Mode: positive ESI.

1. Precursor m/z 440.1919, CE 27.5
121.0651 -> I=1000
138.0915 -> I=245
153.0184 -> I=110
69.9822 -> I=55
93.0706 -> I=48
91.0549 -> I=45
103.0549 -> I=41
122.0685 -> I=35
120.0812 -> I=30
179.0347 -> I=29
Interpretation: Tentative composition C21H30NO9+.
Peaks: 153.0184 = C7H5O4+ | 138.0915 = C8H12NO+ | 121.0651 = C8H9O+ | 103.0549 = C8H7+ | 93.0706 = C7H9+ | 91.0549 = C7H7+

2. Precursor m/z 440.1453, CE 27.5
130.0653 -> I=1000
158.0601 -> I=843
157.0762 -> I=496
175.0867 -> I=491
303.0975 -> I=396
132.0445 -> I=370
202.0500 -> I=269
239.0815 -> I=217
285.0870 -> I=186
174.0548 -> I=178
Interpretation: Tentative composition C22H22N3O7+.
Peaks: 303.0975 = C15H15N2O5+ | 285.0870 = C15H13N2O4+ | 239.0815 = C14H11N2O2+ | 202.0500 = C11H8NO3+ | 175.0867 = C10H11N2O+ | 174.0548 = C10H8NO2+ | 158.0601 = C10H8NO+ | 157.0762 = C10H9N2+ | 132.0445 = C8H6NO+ | 130.0653 = C9H8N+

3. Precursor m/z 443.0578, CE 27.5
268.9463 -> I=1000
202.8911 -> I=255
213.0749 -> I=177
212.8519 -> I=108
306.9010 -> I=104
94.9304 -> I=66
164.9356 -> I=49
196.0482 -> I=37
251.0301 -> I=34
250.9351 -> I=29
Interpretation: Likely inorganic or metal-containing ion.

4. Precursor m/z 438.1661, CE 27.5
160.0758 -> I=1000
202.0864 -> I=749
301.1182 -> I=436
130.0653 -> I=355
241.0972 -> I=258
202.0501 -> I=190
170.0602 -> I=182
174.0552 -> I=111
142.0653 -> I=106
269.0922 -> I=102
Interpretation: Likely formula C23H23N3O6 ([M+H]+, ion C23H24N3O6+).
Peaks: 301.1182 = C16H17N2O4+ | 269.0922 = C15H13N2O3+ | 241.0972 = C14H13N2O2+ | 202.0864 = C12H12NO2+ | 202.0501 = C11H8NO3+ | 174.0552 = C10H8NO2+ | 170.0602 = C11H8NO+ | 160.0758 = C10H10NO+ | 142.0653 = C10H8N+ | 130.0653 = C9H8N+

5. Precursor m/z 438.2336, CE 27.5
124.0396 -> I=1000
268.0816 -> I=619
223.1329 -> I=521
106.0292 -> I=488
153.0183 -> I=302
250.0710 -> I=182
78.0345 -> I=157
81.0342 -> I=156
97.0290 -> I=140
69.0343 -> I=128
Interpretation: Fragments with one fitting formula: 124.0396 C6H6NO2+, 97.0290 C5H5O2+.

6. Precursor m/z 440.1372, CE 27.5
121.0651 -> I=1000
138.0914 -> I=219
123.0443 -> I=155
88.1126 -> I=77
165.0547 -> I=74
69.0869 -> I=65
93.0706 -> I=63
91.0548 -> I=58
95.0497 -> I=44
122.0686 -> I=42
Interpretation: Fragments with one fitting formula: 138.0914 C8H12NO+, 123.0443 C7H7O2+, 121.0651 C8H9O+, 91.0548 C7H7+, 88.1126 C5H14N+. Formula candidates: C22H23N3O5P+ (82% of fragment height).

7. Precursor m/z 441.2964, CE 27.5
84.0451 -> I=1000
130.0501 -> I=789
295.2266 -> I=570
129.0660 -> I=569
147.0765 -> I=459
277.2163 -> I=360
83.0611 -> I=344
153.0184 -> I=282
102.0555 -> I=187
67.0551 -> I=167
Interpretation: Fragments with one fitting formula: 147.0765 C5H11N2O3+, 130.0501 C5H8NO3+, 129.0660 C5H9N2O2+, 102.0555 C4H8NO2+.

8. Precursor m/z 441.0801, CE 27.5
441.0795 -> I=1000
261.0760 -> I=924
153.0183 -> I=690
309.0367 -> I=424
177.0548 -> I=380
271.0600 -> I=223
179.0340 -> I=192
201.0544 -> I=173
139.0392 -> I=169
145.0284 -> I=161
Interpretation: Fragments with one fitting formula: 139.0392 C7H7O3+.

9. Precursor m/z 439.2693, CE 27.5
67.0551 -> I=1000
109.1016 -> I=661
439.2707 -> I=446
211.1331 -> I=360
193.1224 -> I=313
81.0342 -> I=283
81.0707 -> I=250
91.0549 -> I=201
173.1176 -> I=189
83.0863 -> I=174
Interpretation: Likely formula C24H38O7 ([M+H]+, ion C24H39O7+).
Peaks: 439.2707 = C24H39O7+ (precursor) | 211.1331 = C12H19O3+ | 193.1224 = C12H17O2+ | 173.1176 = C9H17O3+ | 109.1016 = C8H13+ | 91.0549 = C7H7+ | 83.0863 = C6H11+ | 81.0707 = C6H9+ | 81.0342 = C5H5O+ | 67.0551 = C5H7+

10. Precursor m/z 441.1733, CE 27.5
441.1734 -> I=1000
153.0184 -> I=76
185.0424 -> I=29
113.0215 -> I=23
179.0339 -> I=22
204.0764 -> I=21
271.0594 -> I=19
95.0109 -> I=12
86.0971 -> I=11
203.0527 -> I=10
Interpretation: Unknown.

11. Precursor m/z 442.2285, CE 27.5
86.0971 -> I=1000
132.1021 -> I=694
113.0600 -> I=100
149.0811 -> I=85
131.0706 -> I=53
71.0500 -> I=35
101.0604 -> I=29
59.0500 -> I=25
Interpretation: Fragments with one fitting formula: 149.0811 C6H13O4+, 132.1021 C6H14NO2+, 131.0706 C6H11O3+, 113.0600 C6H9O2+.

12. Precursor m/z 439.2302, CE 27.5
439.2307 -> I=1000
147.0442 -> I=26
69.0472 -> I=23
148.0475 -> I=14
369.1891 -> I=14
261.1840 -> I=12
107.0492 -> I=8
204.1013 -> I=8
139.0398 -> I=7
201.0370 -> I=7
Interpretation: Fragments with one fitting formula: 107.0492 C7H7O+.

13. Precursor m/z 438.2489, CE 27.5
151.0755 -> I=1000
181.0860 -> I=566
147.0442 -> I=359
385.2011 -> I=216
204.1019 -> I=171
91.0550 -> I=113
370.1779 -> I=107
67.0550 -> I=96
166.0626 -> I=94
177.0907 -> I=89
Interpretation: Tentatively COc1ccc(CC(CO)C(CO)Cc2cc(OC)c(OC)c(OC)c2)cc1OC (C23H32O7, [M+NH4]+).
Possible structures for C23H32O7 [M+NH4]+ (probability): COc1ccc(CC(CO)C(CO)Cc2cc(OC)c(OC)c(OC)c2)cc1OC (0.63) | something else (0.37)
Peaks: 385.2011 = C23H29O5+ loss of 2 H2O + NH3 | 370.1779 = C22H26O5+• | 204.1019 = C12H14NO2+ | 181.0860 = C10H13O3+ | 177.0907 = C11H13O2+ | 151.0755 = C9H11O2+ | 147.0442 = C9H7O2+ | 91.0550 = C7H7+ | 67.0550 = C5H7+

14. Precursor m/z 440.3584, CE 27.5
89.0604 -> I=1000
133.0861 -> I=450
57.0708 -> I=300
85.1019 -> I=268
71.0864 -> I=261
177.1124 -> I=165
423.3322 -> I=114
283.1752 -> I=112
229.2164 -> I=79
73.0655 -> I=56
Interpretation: [M+NH4]+ of C22H46O7; a weak lead is CCCCCCCCCCOCCOCCOCCOCCOCCOCCO or something close to it.
Possible structures for C22H46O7 [M+NH4]+ (probability): CCCCCCCCCCOCCOCCOCCOCCOCCOCCO (0.64) | CC(C)CCCCCCCOCCOCCOCCOCCOCCOCCO (0.06) | something else (0.30)
Peaks: 423.3322 = C22H47O7+ loss of NH3 | 283.1752 = C12H27O7+ | 229.2164 = C14H29O2+ | 177.1124 = C8H17O4+ | 133.0861 = C6H13O3+ | 89.0604 = C4H9O2+ | 85.1019 = C6H13+ | 73.0655 = C4H9O+ | 71.0864 = C5H11+ | 57.0708 = C4H9+

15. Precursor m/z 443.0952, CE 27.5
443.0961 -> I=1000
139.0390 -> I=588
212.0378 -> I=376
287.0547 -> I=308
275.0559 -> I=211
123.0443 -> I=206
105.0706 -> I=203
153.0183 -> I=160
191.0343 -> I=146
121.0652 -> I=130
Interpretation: Fragments with one fitting formula: 139.0390 C7H7O3+, 123.0443 C7H7O2+, 121.0652 C8H9O+.

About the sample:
Study organism: Persicaria chinensis
Instrument: Q Exactive
Study: Reference metabolome of Persicaria chinensis, several tissues, redundant spectra removed
